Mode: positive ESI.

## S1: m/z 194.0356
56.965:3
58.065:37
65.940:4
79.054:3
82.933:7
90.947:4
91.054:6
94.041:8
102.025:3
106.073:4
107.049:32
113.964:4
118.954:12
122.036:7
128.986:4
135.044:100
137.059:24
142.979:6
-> Low-mass fragments fit 107.049 C7H7O+, 91.054 C7H7+. Formula: undetermined. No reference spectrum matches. Observed at 7.0 min.

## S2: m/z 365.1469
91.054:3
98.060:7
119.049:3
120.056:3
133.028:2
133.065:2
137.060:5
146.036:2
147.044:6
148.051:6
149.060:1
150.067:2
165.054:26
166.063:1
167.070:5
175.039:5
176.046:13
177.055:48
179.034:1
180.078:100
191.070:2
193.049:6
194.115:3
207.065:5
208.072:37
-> Low-mass fragments fit 137.060 C8H9O2+, 98.060 C5H8NO+. Formula: undetermined. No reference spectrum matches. Observed at 7.0 min.

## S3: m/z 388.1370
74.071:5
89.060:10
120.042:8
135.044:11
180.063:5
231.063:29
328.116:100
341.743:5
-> Tentative formulas, best first: C18H23NNaO7+ (score 0.51, explains 86%). Top candidate: [M+Na]+ of C18H23NO7. Assuming C18H23NNaO7+: fragments: 231.063 C11H12NaO4+, 180.063 C7H11NNaO3+, 135.044 C8H7O2+, 120.042 C5H7NNaO+, 89.060 C4H9O2+. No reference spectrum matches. Observed at 7.0 min.

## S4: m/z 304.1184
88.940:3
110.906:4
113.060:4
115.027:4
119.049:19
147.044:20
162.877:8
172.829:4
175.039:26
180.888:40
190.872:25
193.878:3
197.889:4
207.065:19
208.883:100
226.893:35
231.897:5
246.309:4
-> Best ion formula, uncertain: C16H18NO5+. Some main peaks are unassigned, so the spectrum may be mixed. Observed at 7.0 min.

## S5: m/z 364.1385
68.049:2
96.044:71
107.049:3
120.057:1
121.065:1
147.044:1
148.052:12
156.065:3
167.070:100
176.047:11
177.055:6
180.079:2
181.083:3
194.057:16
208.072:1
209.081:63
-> Tentative formulas, best first: C18H22NO7+ (score 0.70, explains 94%). Assuming C18H22NO7+: assigned ions: 209.081 C11H13O4+, 177.055 C10H9O3+, 167.070 C9H11O3+, 96.044 C5H6NO+. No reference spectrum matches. Observed at 7.2 min.

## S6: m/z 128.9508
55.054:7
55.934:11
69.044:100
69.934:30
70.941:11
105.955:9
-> Formula: undetermined. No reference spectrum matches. Observed at 7.8 min.

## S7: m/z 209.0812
55.018:10 C3H3O+ (loss of C8H10O3)
59.049:8 C3H7O+ (loss of C8H6O3)
79.054:8 C6H7+ (loss of C5H6O4)
84.959:25
91.054:18 C7H7+ (loss of C4H6O4)
93.070:11 C7H9+ (loss of C4H4O4)
95.049:9 C6H7O+ (loss of C5H6O3)
95.086:8 C7H11+ (loss of C4H2O4)
99.949:10
100.957:15
102.970:9
103.054:8 C8H7+ (loss of C3H6O4)
106.041:13 C7H6O+•
109.064:9 C7H9O+ (loss of C4H4O3)
116.966:13
117.959:88
118.967:25
120.057:17 C8H8O+•
121.065:13 C8H9O+ (loss of C3H4O3)
147.044:8 C9H7O2+ (loss of C2H6O2)
148.052:100 C9H8O2+•
149.060:8 C9H9O2+ (loss of C2H4O2)
149.096:15
157.993:10
167.070:26 C9H11O3+ (loss of C2H2O)
176.047:23 C10H8O3+•
194.057:16 C10H10O4+•
209.080:13 precursor
-> Likely formula C11H12O4 ([M+H]+, ion C11H13O4+). Observed at 7.8 min.

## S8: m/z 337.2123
100.075:100 C5H10NO+
114.055:8 C5H8NO2+
115.847:5
131.048:9 C9H7O+
135.044:8 C8H7O2+
149.059:8 C9H9O2+ (loss of C9H20N2O2)
151.075:12 C9H11O2+ (loss of C9H18N2O2)
161.059:8 C10H9O2+ (loss of C8H20N2O2)
165.091:10 C10H13O2+ (loss of C8H16N2O2)
177.091:12 C11H13O2+ (loss of C7H16N2O2)
181.086:16 C10H13O3+ (loss of C8H16N2O)
182.089:19
193.024:6
234.223:5
-> Likely formula C18H28N2O4 ([M+H]+, ion C18H29N2O4+). Observed at 8.2 min.

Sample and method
Sample origin: Piper arboreum
Study design: Test dataset for a metabolomics workshop on feature-based molecular networking. Extracts of three Piper species were analysed by untargeted LC-MS/MS with blanks and system suitability runs.
This injection: method: Orbitrap ID-X, LC-MS/MS
Study: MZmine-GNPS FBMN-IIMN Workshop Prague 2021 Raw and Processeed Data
